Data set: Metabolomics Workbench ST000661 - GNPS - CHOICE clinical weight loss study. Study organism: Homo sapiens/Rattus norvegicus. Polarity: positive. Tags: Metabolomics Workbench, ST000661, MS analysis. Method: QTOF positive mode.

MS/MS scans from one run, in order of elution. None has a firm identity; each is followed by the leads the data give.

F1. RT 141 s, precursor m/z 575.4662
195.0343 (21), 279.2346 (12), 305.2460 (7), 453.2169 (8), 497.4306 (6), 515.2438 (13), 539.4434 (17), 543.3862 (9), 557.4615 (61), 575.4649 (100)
Best ion formula, uncertain: C36H63O5+. A better scan would help confirm this.

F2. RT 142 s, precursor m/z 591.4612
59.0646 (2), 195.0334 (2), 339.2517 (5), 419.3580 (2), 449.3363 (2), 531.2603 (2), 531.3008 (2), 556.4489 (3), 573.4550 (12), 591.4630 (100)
Best ion formula, uncertain: C36H63O6+.

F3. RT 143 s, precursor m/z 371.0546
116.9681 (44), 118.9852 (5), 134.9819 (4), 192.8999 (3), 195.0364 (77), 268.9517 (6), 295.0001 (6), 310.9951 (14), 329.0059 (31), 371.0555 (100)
Reads as metal adduct ion.
